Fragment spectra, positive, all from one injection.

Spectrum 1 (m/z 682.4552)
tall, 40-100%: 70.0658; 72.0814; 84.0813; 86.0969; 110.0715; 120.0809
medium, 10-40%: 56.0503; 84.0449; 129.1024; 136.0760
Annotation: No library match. No formula scored well. By mass alone: 136.0760 C8H10NO+, 120.0809 C8H10N+, 110.0715 C5H8N3+, 86.0969 C5H12N+, 84.0813 C5H10N+, 84.0449 C4H6NO+, 72.0814 C4H10N+, 70.0658 C4H8N+, 56.0503 C3H6N+. Possible markers: 136.0760 (tyrosine immonium), 120.0809 (phenylalanine immonium), 110.0715 (histidine immonium). Eluted at 350 s.

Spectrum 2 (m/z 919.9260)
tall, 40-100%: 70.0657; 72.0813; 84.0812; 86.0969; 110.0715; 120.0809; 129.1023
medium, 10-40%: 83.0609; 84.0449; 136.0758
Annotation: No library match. No formula scored well. By mass alone: 120.0809 C8H10N+, 110.0715 C5H8N3+, 86.0969 C5H12N+, 84.0812 C5H10N+, 84.0449 C4H6NO+, 83.0609 C4H7N2+, 72.0813 C4H10N+, 70.0657 C4H8N+. Possible markers: 120.0809 (phenylalanine immonium), 110.0715 (histidine immonium), 84.0812 (lysine or pipecolate immonium). Eluted at 350 s.

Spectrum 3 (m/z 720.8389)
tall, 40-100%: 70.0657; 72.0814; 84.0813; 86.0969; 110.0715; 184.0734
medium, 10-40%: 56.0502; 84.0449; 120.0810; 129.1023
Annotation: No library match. No formula scored well. By mass alone: 120.0810 C8H10N+, 110.0715 C5H8N3+, 86.0969 C5H12N+, 84.0813 C5H10N+, 84.0449 C4H6NO+, 72.0814 C4H10N+, 70.0657 C4H8N+, 56.0502 C3H6N+. Possible markers: 120.0810 (phenylalanine immonium), 110.0715 (histidine immonium), 84.0813 (lysine or pipecolate immonium). Eluted at 350 s.

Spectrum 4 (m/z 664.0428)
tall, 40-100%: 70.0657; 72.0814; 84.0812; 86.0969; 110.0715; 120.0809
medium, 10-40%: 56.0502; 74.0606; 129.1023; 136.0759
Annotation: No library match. No formula scored well. By mass alone: 120.0809 C8H10N+, 110.0715 C5H8N3+, 86.0969 C5H12N+, 84.0812 C5H10N+, 74.0606 C3H8NO+, 72.0814 C4H10N+, 70.0657 C4H8N+, 56.0502 C3H6N+. Possible markers: 120.0809 (phenylalanine immonium), 110.0715 (histidine immonium), 86.0969 (leucine or isoleucine immonium). Eluted at 353 s.

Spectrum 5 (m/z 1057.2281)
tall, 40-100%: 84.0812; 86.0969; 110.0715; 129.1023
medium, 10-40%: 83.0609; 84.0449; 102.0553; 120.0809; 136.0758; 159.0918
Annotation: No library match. No formula scored well. By mass alone: 159.0918 C10H11N2+, 120.0809 C8H10N+, 110.0715 C5H8N3+, 102.0553 C4H8NO2+, 86.0969 C5H12N+, 84.0812 C5H10N+, 84.0449 C4H6NO+, 83.0609 C4H7N2+. Possible markers: 120.0809 (phenylalanine immonium), 110.0715 (histidine immonium), 84.0812 (lysine or pipecolate immonium). Eluted at 353 s.

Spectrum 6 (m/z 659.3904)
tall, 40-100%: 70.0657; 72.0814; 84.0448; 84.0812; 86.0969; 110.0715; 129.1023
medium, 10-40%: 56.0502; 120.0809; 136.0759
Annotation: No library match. No formula scored well. By mass alone: 120.0809 C8H10N+, 110.0715 C5H8N3+, 86.0969 C5H12N+, 84.0812 C5H10N+, 84.0448 C4H6NO+, 72.0814 C4H10N+, 70.0657 C4H8N+, 56.0502 C3H6N+. Possible markers: 120.0809 (phenylalanine immonium), 110.0715 (histidine immonium), 84.0812 (lysine or pipecolate immonium). Eluted at 353 s.

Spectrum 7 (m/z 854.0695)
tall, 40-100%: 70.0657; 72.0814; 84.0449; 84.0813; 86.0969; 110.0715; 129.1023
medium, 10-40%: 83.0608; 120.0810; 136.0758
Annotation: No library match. No formula scored well. By mass alone: 120.0810 C8H10N+, 110.0715 C5H8N3+, 86.0969 C5H12N+, 84.0813 C5H10N+, 84.0449 C4H6NO+, 83.0608 C4H7N2+, 72.0814 C4H10N+, 70.0657 C4H8N+. Possible markers: 120.0810 (phenylalanine immonium), 110.0715 (histidine immonium), 86.0969 (leucine or isoleucine immonium). Eluted at 354 s.

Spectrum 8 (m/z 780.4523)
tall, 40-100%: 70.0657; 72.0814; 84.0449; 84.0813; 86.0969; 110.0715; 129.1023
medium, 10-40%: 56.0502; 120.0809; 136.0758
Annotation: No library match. No formula scored well. By mass alone: 120.0809 C8H10N+, 110.0715 C5H8N3+, 86.0969 C5H12N+, 84.0813 C5H10N+, 84.0449 C4H6NO+, 72.0814 C4H10N+, 70.0657 C4H8N+, 56.0502 C3H6N+. Possible markers: 120.0809 (phenylalanine immonium), 110.0715 (histidine immonium), 86.0969 (leucine or isoleucine immonium). Eluted at 356 s.

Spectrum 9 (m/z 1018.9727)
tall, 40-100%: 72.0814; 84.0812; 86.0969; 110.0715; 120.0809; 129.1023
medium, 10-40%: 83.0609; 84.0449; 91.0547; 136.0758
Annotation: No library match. No formula scored well. By mass alone: 120.0809 C8H10N+, 110.0715 C5H8N3+, 91.0547 C7H7+, 86.0969 C5H12N+, 84.0812 C5H10N+, 84.0449 C4H6NO+, 83.0609 C4H7N2+, 72.0814 C4H10N+. Possible markers: 120.0809 (phenylalanine immonium), 110.0715 (histidine immonium), 84.0812 (lysine or pipecolate immonium). Eluted at 356 s.

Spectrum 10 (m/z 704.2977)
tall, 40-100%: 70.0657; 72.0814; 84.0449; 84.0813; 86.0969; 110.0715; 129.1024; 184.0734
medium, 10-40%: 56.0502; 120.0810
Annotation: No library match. No formula scored well. By mass alone: 120.0810 C8H10N+, 110.0715 C5H8N3+, 86.0969 C5H12N+, 84.0813 C5H10N+, 84.0449 C4H6NO+, 72.0814 C4H10N+, 70.0657 C4H8N+, 56.0502 C3H6N+. Possible markers: 120.0810 (phenylalanine immonium), 110.0715 (histidine immonium), 84.0813 (lysine or pipecolate immonium). Eluted at 357 s.

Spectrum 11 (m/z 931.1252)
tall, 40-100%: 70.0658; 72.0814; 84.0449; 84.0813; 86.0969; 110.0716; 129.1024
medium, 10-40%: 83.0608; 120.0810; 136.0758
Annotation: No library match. No formula scored well. By mass alone: 120.0810 C8H10N+, 110.0716 C5H8N3+, 86.0969 C5H12N+, 84.0813 C5H10N+, 84.0449 C4H6NO+, 83.0608 C4H7N2+, 72.0814 C4H10N+, 70.0658 C4H8N+. Possible markers: 120.0810 (phenylalanine immonium), 110.0716 (histidine immonium), 86.0969 (leucine or isoleucine immonium). Eluted at 357 s.

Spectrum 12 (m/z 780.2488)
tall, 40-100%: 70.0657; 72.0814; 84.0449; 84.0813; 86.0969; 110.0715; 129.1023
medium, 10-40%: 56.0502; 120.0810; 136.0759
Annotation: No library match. No formula scored well. By mass alone: 120.0810 C8H10N+, 110.0715 C5H8N3+, 86.0969 C5H12N+, 84.0813 C5H10N+, 84.0449 C4H6NO+, 72.0814 C4H10N+, 70.0657 C4H8N+, 56.0502 C3H6N+. Possible markers: 120.0810 (phenylalanine immonium), 110.0715 (histidine immonium), 86.0969 (leucine or isoleucine immonium). Eluted at 358 s.

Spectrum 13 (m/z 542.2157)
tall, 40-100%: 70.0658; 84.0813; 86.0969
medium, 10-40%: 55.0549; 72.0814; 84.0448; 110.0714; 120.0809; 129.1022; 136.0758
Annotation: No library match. No formula scored well. By mass alone: 120.0809 C8H10N+, 110.0714 C5H8N3+, 86.0969 C5H12N+, 84.0813 C5H10N+, 84.0448 C4H6NO+, 72.0814 C4H10N+, 70.0658 C4H8N+, 55.0549 C4H7+. Possible markers: 120.0809 (phenylalanine immonium), 110.0714 (histidine immonium), 86.0969 (leucine or isoleucine immonium). Eluted at 358 s.

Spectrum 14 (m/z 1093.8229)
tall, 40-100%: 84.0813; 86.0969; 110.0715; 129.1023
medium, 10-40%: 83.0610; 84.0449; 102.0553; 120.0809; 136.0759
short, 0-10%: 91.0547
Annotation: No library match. No formula scored well. By mass alone: 120.0809 C8H10N+, 110.0715 C5H8N3+, 102.0553 C4H8NO2+, 91.0547 C7H7+, 86.0969 C5H12N+, 84.0813 C5H10N+, 84.0449 C4H6NO+, 83.0610 C4H7N2+. Possible markers: 120.0809 (phenylalanine immonium), 110.0715 (histidine immonium), 86.0969 (leucine or isoleucine immonium). Eluted at 360 s.

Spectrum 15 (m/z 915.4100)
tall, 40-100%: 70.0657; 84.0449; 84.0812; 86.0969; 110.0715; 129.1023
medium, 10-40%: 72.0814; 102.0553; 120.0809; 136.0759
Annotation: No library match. No formula scored well. By mass alone: 120.0809 C8H10N+, 110.0715 C5H8N3+, 102.0553 C4H8NO2+, 86.0969 C5H12N+, 84.0812 C5H10N+, 84.0449 C4H6NO+, 72.0814 C4H10N+, 70.0657 C4H8N+. Possible markers: 120.0809 (phenylalanine immonium), 110.0715 (histidine immonium), 86.0969 (leucine or isoleucine immonium). Eluted at 361 s.

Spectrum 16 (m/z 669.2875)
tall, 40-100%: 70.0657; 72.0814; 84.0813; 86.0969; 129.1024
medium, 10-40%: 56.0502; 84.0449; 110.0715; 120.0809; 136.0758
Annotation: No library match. No formula scored well. By mass alone: 120.0809 C8H10N+, 110.0715 C5H8N3+, 86.0969 C5H12N+, 84.0813 C5H10N+, 84.0449 C4H6NO+, 72.0814 C4H10N+, 70.0657 C4H8N+, 56.0502 C3H6N+. Possible markers: 120.0809 (phenylalanine immonium), 110.0715 (histidine immonium), 86.0969 (leucine or isoleucine immonium). Eluted at 361 s.

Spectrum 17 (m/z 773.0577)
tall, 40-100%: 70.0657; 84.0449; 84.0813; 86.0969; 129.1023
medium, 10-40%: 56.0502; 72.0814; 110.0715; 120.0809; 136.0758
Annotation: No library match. No formula scored well. By mass alone: 120.0809 C8H10N+, 110.0715 C5H8N3+, 86.0969 C5H12N+, 84.0813 C5H10N+, 84.0449 C4H6NO+, 72.0814 C4H10N+, 70.0657 C4H8N+, 56.0502 C3H6N+. Possible markers: 120.0809 (phenylalanine immonium), 110.0715 (histidine immonium), 86.0969 (leucine or isoleucine immonium). Eluted at 363 s.

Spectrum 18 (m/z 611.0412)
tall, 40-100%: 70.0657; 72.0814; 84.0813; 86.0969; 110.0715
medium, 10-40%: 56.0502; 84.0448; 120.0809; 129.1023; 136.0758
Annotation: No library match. No formula scored well. By mass alone: 120.0809 C8H10N+, 110.0715 C5H8N3+, 86.0969 C5H12N+, 84.0813 C5H10N+, 84.0448 C4H6NO+, 72.0814 C4H10N+, 70.0657 C4H8N+, 56.0502 C3H6N+. Possible markers: 120.0809 (phenylalanine immonium), 110.0715 (histidine immonium), 86.0969 (leucine or isoleucine immonium). Eluted at 364 s.

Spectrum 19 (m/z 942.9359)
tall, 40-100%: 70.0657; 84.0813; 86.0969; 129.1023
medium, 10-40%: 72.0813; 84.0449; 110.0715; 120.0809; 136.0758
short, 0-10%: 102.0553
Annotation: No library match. No formula scored well. By mass alone: 120.0809 C8H10N+, 110.0715 C5H8N3+, 102.0553 C4H8NO2+, 86.0969 C5H12N+, 84.0813 C5H10N+, 84.0449 C4H6NO+, 72.0813 C4H10N+, 70.0657 C4H8N+. Possible markers: 120.0809 (phenylalanine immonium), 110.0715 (histidine immonium), 86.0969 (leucine or isoleucine immonium). Eluted at 364 s.

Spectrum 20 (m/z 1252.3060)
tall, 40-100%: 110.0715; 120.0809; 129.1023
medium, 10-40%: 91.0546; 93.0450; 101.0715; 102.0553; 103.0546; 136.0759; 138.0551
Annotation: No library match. No formula scored well. By mass alone: 120.0809 C8H10N+, 110.0715 C5H8N3+, 103.0546 C8H7+, 102.0553 C4H8NO2+, 101.0715 C4H9N2O+, 93.0450 C5H5N2+, 91.0546 C7H7+. Possible markers: 120.0809 (phenylalanine immonium), 110.0715 (histidine immonium), 91.0546 (benzyl or tropylium). Eluted at 364 s.

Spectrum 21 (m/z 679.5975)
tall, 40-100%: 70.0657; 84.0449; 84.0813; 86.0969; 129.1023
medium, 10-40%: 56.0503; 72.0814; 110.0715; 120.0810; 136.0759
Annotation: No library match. No formula scored well. By mass alone: 136.0759 C8H10NO+, 120.0810 C8H10N+, 110.0715 C5H8N3+, 86.0969 C5H12N+, 84.0813 C5H10N+, 84.0449 C4H6NO+, 72.0814 C4H10N+, 70.0657 C4H8N+, 56.0503 C3H6N+. Possible markers: 120.0810 (phenylalanine immonium), 110.0715 (histidine immonium), 86.0969 (leucine or isoleucine immonium). Eluted at 365 s.

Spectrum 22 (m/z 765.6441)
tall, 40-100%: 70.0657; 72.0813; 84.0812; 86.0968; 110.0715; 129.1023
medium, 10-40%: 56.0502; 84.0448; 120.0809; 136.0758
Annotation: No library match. No formula scored well. By mass alone: 120.0809 C8H10N+, 110.0715 C5H8N3+, 86.0968 C5H12N+, 84.0812 C5H10N+, 84.0448 C4H6NO+, 72.0813 C4H10N+, 70.0657 C4H8N+, 56.0502 C3H6N+. Possible markers: 120.0809 (phenylalanine immonium), 110.0715 (histidine immonium), 86.0968 (leucine or isoleucine immonium). Eluted at 365 s.

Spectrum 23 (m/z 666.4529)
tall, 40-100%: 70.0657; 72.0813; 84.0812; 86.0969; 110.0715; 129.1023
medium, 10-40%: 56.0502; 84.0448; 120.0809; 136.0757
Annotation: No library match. No formula scored well. By mass alone: 120.0809 C8H10N+, 110.0715 C5H8N3+, 86.0969 C5H12N+, 84.0812 C5H10N+, 84.0448 C4H6NO+, 72.0813 C4H10N+, 70.0657 C4H8N+, 56.0502 C3H6N+. Possible markers: 120.0809 (phenylalanine immonium), 110.0715 (histidine immonium), 86.0969 (leucine or isoleucine immonium). Eluted at 366 s.

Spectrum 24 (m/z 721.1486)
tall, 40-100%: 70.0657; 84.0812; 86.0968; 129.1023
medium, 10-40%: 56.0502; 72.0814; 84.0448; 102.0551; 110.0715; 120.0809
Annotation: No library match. No formula scored well. By mass alone: 120.0809 C8H10N+, 110.0715 C5H8N3+, 102.0551 C4H8NO2+, 86.0968 C5H12N+, 84.0812 C5H10N+, 84.0448 C4H6NO+, 72.0814 C4H10N+, 70.0657 C4H8N+, 56.0502 C3H6N+. Possible markers: 120.0809 (phenylalanine immonium), 110.0715 (histidine immonium), 86.0968 (leucine or isoleucine immonium). Eluted at 367 s.

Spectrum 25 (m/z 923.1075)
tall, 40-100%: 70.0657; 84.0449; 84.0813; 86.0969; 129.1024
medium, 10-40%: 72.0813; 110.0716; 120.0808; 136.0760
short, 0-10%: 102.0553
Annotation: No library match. No formula scored well. By mass alone: 136.0760 C8H10NO+, 120.0808 C8H10N+, 110.0716 C5H8N3+, 102.0553 C4H8NO2+, 86.0969 C5H12N+, 84.0813 C5H10N+, 84.0449 C4H6NO+, 72.0813 C4H10N+, 70.0657 C4H8N+. Possible markers: 136.0760 (tyrosine immonium), 120.0808 (phenylalanine immonium), 110.0716 (histidine immonium). Eluted at 369 s.

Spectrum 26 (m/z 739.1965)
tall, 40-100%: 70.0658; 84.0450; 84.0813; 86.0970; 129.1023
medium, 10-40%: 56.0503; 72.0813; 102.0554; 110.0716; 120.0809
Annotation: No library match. No formula scored well. By mass alone: 120.0809 C8H10N+, 110.0716 C5H8N3+, 102.0554 C4H8NO2+, 86.0970 C5H12N+, 84.0813 C5H10N+, 84.0450 C4H6NO+, 72.0813 C4H10N+, 70.0658 C4H8N+, 56.0503 C3H6N+. Possible markers: 120.0809 (phenylalanine immonium), 110.0716 (histidine immonium), 86.0970 (leucine or isoleucine immonium). Eluted at 369 s.

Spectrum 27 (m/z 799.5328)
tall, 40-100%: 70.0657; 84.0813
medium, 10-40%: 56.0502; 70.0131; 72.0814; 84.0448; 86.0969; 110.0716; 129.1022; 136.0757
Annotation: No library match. No formula scored well. By mass alone: 110.0716 C5H8N3+, 86.0969 C5H12N+, 84.0813 C5H10N+, 84.0448 C4H6NO+, 72.0814 C4H10N+, 70.0657 C4H8N+, 56.0502 C3H6N+. Possible markers: 110.0716 (histidine immonium), 86.0969 (leucine or isoleucine immonium), 84.0813 (lysine or pipecolate immonium). Eluted at 371 s.

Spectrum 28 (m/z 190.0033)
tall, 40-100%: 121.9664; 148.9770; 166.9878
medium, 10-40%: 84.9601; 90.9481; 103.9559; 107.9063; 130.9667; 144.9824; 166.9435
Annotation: Likely inorganic or metal-containing ion. Eluted at 417 s.

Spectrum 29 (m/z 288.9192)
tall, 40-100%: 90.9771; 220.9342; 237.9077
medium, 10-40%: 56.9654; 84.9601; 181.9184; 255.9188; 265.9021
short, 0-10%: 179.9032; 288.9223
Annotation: Likely inorganic or metal-containing ion. Eluted at 450 s.

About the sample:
Organism: Golden Syrian hamster
MS platform: Q Exactive Plus
Treatment: antibiotics
Health: infected with Leishmania donovani
Method: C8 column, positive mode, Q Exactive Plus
Material: gut
Data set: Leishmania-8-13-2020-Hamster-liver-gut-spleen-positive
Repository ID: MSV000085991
